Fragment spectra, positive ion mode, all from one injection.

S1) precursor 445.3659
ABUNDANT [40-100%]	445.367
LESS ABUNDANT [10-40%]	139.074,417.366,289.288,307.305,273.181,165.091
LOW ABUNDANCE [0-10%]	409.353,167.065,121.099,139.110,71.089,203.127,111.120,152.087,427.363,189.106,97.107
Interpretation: Ion formula probably C29H49O3+. This spectrum alone may not be enough to confirm it. Eluted at 469 s.

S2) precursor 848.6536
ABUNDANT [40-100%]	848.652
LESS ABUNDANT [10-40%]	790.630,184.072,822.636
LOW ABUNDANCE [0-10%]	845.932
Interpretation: Ion formula probably C50H91NO7P+. Estimated probability 0.66. Eluted at 473 s.

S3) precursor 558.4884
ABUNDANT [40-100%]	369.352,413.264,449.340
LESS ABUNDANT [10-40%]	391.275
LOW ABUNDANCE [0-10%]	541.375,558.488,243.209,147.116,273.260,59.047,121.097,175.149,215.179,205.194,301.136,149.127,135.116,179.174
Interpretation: Ion formula probably C36H64NO3+. Much of the strong signal is not assigned to this ion. Eluted at 485 s.

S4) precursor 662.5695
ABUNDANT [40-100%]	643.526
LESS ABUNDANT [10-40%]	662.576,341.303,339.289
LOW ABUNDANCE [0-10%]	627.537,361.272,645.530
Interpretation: Ion formula C41H76NO5+; adduct and structure open. Much of the strong signal is not assigned to this ion. Eluted at 486 s.

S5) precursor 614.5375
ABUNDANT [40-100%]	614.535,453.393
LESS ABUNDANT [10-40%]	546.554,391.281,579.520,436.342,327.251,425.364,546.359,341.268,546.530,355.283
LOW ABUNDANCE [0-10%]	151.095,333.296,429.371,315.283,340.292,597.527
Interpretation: Ion formula probably C36H72NO6+. Class: Glycerolipids. Estimated probability 0.76. Eluted at 487 s.

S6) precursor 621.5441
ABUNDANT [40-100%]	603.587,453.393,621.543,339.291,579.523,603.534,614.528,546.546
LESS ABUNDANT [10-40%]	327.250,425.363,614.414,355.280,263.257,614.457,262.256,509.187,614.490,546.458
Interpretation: Neutral losses: H2O to 603.534. Ion formula probably C39H73O5+. Eluted at 488 s.

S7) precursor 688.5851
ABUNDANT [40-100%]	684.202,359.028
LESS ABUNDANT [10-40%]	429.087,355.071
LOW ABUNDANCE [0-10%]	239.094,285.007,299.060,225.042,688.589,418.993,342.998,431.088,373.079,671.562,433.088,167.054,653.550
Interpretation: Reads as siloxane background ion. Estimated probability 0.95. Eluted at 488 s.

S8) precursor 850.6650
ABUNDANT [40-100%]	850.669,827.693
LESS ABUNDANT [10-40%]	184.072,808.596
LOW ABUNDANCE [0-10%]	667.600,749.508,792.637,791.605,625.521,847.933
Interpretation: Ion formula probably C50H93NO7P+. Eluted at 489 s.

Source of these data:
Species: Mus musculus
Sample: treatment: maternal Western diet plus BPA; material: plasma; time: 10 months
Data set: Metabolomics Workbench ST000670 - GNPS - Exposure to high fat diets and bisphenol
